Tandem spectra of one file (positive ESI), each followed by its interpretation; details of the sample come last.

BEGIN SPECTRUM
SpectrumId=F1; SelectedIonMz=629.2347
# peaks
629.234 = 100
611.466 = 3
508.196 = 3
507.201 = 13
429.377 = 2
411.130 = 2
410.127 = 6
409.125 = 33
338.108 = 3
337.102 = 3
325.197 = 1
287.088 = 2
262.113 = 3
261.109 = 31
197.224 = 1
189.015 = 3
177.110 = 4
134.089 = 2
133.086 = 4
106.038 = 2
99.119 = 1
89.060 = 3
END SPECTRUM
Ion formula probably C34H38NaO10+. It comes off at 8.1 min.
Annotated peaks: 189.015 C8H6NaO4+; 261.109 C13H18NaO4+; 287.088 C14H16NaO5+; 337.102 C18H18NaO5+; 507.201 C29H31O8+ (loss of C5H7NaO2); 629.234 C34H38NaO10+ precursor

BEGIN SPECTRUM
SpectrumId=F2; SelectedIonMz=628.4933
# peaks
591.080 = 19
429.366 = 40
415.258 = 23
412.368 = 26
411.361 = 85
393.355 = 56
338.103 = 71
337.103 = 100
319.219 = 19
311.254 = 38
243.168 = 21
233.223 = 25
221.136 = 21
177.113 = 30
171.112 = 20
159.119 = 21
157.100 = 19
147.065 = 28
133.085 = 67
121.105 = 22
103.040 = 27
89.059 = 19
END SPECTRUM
Fragments with one fitting formula: 89.059 C4H9O2+. Commonly read as 89.059 (polyethylene glycol unit), though other structures fit. It comes off at 7.7 min.

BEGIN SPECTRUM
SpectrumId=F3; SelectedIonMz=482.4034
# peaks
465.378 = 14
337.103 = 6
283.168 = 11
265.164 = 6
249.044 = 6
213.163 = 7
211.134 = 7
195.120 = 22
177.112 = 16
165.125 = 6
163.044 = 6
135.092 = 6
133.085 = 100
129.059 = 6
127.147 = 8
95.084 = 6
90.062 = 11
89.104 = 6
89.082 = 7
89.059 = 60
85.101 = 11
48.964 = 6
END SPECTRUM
Ion C25H56NO7+, likely [M+NH4]+ of C25H52O7; structure open. Class: Organooxygen compounds. A better scan would help confirm this. It comes off at 8.0 min.
Candidates for C25H52O7 [M+NH4]+, with the chance of each: CCCCCCCCCCCCCOCCOCCOCCOCCOCCOCCO 0.45; something else 0.55
Annotated peaks: 85.101 C6H13+; 127.147 C9H19+; 213.163 C16H21+; 265.164 C12H25O6+; 465.378 C25H53O7+ (loss of NH3)

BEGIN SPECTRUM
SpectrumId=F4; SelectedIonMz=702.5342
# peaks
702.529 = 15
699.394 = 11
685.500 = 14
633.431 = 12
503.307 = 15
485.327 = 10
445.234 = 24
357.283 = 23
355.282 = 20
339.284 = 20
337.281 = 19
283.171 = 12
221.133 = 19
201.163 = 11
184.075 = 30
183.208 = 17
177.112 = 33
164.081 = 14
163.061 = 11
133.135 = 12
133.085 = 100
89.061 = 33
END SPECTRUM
No confident match or formula. It comes off at 7.9 min.

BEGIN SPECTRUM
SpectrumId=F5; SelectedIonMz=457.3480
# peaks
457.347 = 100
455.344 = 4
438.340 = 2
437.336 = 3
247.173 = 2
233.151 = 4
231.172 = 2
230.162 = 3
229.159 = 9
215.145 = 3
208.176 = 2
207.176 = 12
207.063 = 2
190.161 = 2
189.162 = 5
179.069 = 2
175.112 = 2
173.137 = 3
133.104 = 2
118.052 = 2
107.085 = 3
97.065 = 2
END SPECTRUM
Fragments with one fitting formula: 107.085 C8H11+, 97.065 C6H9O+. It comes off at 8.0 min.

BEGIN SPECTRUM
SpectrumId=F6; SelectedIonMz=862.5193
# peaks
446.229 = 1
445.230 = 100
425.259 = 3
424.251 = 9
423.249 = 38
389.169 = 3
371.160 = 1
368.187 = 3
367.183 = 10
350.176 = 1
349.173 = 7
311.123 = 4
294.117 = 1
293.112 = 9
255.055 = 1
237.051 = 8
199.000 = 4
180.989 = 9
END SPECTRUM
Ion formula probably C40H82NO14P2+. This ion alone may not settle the call. It comes off at 7.8 min.
Annotated peaks: 180.989 C4H6O6P+; 199.000 C4H8O7P+; 237.051 C8H14O6P+; 311.123 C12H24O7P+; 423.249 C20H40O7P+

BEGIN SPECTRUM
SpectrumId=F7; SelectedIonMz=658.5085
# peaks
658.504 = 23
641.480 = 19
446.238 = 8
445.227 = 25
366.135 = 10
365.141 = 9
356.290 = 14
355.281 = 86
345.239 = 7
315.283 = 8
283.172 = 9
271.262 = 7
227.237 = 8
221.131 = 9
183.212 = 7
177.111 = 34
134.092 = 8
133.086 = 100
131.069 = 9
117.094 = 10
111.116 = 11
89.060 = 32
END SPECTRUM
[M+NH4]+ of C33H68O11; a weak lead is C13-Alcohol-10-ethoxylate, CCCCCCCCCCCCCOCCOCCOCCOCCOCCOCCOCCOCCOCCOCCO or something close to it. Class: Organooxygen compounds. It comes off at 7.9 min.
Candidates for C33H68O11 [M+NH4]+, with the chance of each: C13-Alcohol-10-ethoxylate, CCCCCCCCCCCCCOCCOCCOCCOCCOCCOCCOCCOCCOCCOCCO 0.51; something else 0.49
Annotated peaks: 89.060 C4H9O2+; 111.116 C8H15+; 131.069 C6H11O3+; 133.086 C6H13O3+; 177.111 C8H17O4+; 221.131 C17H17+; 227.237 C15H31O+; 271.262 C17H35O2+; 641.480 C33H69O11+ (loss of NH3); 658.504 C33H72NO11+ precursor

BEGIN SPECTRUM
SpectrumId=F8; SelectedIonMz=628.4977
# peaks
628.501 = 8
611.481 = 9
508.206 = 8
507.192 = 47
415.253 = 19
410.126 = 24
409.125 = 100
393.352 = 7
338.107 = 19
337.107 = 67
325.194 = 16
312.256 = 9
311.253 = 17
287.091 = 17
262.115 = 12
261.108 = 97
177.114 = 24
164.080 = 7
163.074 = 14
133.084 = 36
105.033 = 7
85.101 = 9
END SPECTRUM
Ion formula probably C32H70NO10+. A better scan would help confirm this. Much of the strong signal is not assigned to this ion. It comes off at 8.0 min.

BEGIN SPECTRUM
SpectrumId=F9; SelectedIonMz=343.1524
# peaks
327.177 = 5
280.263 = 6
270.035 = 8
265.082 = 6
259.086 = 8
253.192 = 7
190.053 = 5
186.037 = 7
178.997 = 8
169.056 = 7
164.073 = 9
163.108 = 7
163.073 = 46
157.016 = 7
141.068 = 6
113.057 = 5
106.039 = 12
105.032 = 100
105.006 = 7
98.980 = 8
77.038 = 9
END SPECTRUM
Tentatively Di(propylene glycol) dibenzoate, CC(COCC(C)OC(=O)c1ccccc1)OC(=O)c1ccccc1 (C20H22O5, [M+H]+). It comes off at 7.9 min.
Candidates for C20H22O5 [M+H]+, with the chance of each: Di(propylene glycol) dibenzoate, CC(COCC(C)OC(=O)c1ccccc1)OC(=O)c1ccccc1 0.57; 3-(2-benzoyloxypropoxy)propyl benzoate, CC(COCCCOC(=O)c1ccccc1)OC(=O)c1ccccc1 0.18; 2-(2-benzoyloxypropoxy)propyl benzoate, CC(COC(=O)c1ccccc1)OCC(C)OC(=O)c1ccccc1 0.15; something else 0.10
Annotated peaks: 77.038 C6H5+; 105.032 C7H5O+

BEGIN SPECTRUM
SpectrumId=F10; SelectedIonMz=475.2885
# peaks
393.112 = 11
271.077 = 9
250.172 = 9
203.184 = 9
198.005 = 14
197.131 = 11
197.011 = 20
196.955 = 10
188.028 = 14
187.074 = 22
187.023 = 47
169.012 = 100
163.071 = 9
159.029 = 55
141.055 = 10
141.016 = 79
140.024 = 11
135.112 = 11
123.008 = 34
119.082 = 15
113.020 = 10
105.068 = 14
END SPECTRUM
Composition C24H43O9+; not identified further. A better scan would help confirm this. It comes off at 8.0 min.

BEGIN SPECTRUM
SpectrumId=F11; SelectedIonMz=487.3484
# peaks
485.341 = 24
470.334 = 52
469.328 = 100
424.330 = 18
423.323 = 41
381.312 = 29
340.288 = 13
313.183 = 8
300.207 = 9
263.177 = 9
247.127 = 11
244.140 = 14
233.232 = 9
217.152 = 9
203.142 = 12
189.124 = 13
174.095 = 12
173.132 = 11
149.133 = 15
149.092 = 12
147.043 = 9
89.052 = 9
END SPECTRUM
Fragments with one fitting formula: 173.132 C13H17+, 149.133 C11H17+. It comes off at 8.2 min.

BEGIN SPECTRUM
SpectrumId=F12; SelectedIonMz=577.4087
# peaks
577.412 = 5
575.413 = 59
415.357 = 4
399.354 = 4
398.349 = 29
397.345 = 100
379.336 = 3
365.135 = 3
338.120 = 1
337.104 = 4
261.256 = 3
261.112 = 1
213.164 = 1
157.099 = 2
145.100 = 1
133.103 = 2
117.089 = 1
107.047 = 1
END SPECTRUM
Ion formula probably C34H57O7+. A better scan would help confirm this. It comes off at 8.0 min.
Candidates for C34H56O7 [M+H]+, with the chance of each: CC(C)C(C)CCC(C)C1CCC2C3CC=C4CC(OC5OC(CO)C(O)C(O)C5O)CCC4(C)C3C(=O)CC12C 0.11; CC1CCC2(CC3CC4C5CCC6CC(OC7OC(CO)C(O)C(O)C7O)CCC6(C)C5CCC4(C)C3C2C)OC1 0.07; something else 0.82
Annotated peaks: 397.345 C28H45O+ (loss of C6H12O6); 577.412 C34H57O7+ precursor

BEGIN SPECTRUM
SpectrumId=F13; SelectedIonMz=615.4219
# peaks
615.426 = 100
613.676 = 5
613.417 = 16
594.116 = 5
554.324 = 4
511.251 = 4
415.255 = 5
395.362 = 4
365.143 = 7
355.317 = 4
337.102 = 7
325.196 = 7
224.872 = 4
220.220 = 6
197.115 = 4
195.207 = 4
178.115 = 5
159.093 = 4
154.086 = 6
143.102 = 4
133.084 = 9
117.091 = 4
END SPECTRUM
Fragments with one fitting formula: 154.086 C8H12NO2+, 117.091 C6H13O2+. It comes off at 8.1 min.

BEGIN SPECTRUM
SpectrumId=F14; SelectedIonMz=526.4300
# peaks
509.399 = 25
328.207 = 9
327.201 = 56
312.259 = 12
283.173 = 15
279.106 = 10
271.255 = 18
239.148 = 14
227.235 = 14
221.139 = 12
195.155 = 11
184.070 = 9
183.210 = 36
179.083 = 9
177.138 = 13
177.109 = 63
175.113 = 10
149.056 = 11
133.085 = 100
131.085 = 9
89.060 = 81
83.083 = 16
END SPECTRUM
Ion formula probably C27H60NO8+. Class: Organooxygen compounds. It comes off at 8.0 min.
Annotated peaks: 131.085 C10H11+; 183.210 C13H27+; 239.148 C10H23O6+; 327.201 C14H31O8+ (loss of C13H29N)

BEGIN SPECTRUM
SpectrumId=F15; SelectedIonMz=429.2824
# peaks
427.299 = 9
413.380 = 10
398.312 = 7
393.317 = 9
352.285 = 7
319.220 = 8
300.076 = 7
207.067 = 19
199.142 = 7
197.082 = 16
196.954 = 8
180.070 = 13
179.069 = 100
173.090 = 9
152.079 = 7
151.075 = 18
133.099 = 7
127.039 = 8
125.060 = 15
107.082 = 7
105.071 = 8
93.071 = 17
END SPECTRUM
Ion formula probably C23H41O7+. A better scan would help confirm this. It comes off at 8.0 min.
Annotated peaks: 125.060 C7H9O2+; 127.039 C6H7O3+; 151.075 C9H11O2+; 179.069 C10H11O3+

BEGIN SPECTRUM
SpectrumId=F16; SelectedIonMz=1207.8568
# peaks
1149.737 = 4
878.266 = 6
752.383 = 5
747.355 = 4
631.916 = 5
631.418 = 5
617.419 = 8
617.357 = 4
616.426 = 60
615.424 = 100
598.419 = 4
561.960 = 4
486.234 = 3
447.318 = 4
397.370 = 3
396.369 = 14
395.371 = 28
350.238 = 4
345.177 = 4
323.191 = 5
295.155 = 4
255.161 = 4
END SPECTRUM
Ion formula probably C70H120NaO14+. This ion alone may not settle the call. Much of the strong signal is not assigned to this ion. It comes off at 8.2 min.

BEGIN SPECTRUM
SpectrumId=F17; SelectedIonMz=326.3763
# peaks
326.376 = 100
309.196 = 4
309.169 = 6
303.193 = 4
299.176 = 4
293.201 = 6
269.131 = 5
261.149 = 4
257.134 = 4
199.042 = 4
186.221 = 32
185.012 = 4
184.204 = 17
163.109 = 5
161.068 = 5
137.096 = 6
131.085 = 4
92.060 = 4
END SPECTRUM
Didecyl-dimethylammonium, CCCCCCCCCC[N+](C)(C)CCCCCCCCCC or a close isomer (C22H48N, [M]+). It comes off at 7.7 min.

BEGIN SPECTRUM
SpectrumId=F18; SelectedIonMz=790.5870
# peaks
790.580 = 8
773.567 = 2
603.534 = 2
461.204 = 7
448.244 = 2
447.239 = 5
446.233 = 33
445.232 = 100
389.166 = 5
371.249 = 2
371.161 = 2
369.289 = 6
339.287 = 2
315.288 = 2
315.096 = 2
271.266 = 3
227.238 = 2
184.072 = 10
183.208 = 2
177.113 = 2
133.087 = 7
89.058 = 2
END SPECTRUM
Ion formula probably C39H84NO14+. The call may need more than this one scan. Much of the strong signal is not assigned to this ion. It comes off at 7.8 min.

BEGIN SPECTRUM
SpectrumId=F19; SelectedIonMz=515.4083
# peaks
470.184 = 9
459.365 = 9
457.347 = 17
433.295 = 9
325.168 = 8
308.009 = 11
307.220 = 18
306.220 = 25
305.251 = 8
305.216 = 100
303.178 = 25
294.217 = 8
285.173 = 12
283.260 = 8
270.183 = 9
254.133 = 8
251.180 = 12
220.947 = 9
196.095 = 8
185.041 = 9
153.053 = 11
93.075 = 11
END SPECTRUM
Ion formula probably C33H55O4+. It comes off at 8.2 min.

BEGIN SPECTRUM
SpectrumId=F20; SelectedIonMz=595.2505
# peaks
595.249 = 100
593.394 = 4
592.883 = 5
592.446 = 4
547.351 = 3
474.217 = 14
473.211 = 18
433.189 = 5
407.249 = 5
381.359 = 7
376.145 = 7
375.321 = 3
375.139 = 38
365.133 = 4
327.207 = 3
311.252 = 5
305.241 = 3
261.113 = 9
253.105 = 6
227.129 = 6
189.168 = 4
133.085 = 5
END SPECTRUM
Ion formula probably C31H40NaO10+. A better scan would help confirm this. It comes off at 7.9 min.
Annotated peaks: 133.085 C6H13O3+; 253.105 C11H18NaO5+; 261.113 C15H17O4+; 375.139 C18H24NaO7+; 473.211 C24H34NaO8+ (loss of C7H6O2); 595.249 C31H40NaO10+ precursor

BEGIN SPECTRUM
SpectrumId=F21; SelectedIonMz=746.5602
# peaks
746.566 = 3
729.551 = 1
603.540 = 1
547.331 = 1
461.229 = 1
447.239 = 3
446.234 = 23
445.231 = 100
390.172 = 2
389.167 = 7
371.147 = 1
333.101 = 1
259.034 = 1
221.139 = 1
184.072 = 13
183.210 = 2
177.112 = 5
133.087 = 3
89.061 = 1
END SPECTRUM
Ion formula probably C37H80NO13+. Much of the strong signal is not assigned to this ion. It comes off at 7.9 min.

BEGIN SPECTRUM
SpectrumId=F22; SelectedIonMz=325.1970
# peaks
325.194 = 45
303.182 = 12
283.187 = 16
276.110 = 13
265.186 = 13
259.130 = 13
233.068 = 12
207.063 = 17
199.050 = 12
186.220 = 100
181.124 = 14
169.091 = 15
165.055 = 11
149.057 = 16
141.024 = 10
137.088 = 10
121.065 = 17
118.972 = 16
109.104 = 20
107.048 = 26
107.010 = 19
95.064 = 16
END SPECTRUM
Composition C16H30NaO5+; not identified further. This ion alone may not settle the call. Much of the strong signal is not assigned to this ion. It comes off at 7.7 min.

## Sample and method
Organism or sample type: Homo sapiens
Mass spectrometer: maXis
Study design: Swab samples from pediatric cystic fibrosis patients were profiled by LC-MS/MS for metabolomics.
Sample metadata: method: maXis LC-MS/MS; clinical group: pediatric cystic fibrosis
Project: Pediatric CF samples
Tags: Cystic fibrosis, pediatric
Repository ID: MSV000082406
